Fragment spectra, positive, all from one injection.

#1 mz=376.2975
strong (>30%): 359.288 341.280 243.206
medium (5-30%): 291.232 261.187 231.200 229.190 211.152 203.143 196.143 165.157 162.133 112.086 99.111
Fragments with one fitting formula: 112.086 C5H10N3+. Formula: undetermined. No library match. RT = 2.6 min

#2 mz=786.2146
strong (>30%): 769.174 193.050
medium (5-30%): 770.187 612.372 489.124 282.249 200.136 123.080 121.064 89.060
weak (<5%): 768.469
Tentatively O=C1OCCOC(=O)c2ccc(cc2)C(=O)OCCOC(=O)c2ccc(cc2)C(=O)OCCOC(=O)c2ccc(cc2)C(=O)OCCOC(=O)c2ccc1cc2 (C40H32O16, [M+NH4]+). Estimated probability 0.69. RT = 2.9 min.
Fragment ions: 770.187 C40H34O16+•; 769.174 C40H33O16+ (loss of NH3); 489.124 C20H25O14+; 193.050 C10H9O4+; 123.080 C8H11O+; 121.064 C8H9O+; 89.060 C4H9O2+
Possible structures for C40H32O16 [M+NH4]+ (probability): O=C1OCCOC(=O)c2ccc(cc2)C(=O)OCCOC(=O)c2ccc(cc2)C(=O)OCCOC(=O)c2ccc(cc2)C(=O)OCCOC(=O)c2ccc1cc2, p=0.69; not listed, p=0.31

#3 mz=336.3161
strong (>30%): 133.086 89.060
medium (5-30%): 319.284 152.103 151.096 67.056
[M+NH4]+ of C18H38O4; probably Triethylene Glycol Monododecyl Ether, CCCCCCCCCCCCOCCOCCOCCO or a near isomer. Class: Organooxygen compounds. Estimated probability 0.73. RT = 3.0 min.
Fragment ions: 319.284 C18H39O4+ (loss of NH3); 151.096 C6H15O4+ (loss of C12H27N)
Possible structures for C18H38O4 [M+NH4]+ (probability): Triethylene Glycol Monododecyl Ether, CCCCCCCCCCCCOCCOCCOCCO, p=0.73; 2-[2-[2-(10-methylundecoxy)ethoxy]ethoxy]ethanol, CC(C)CCCCCCCCCOCCOCCOCCO, p=0.03; not listed, p=0.24

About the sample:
Acquired on: 6560 Q-TOF LC/MS
Study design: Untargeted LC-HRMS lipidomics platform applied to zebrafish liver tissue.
Run type: pooled QC
Title: Lipidomics of zebrafish liver tissues
Accession: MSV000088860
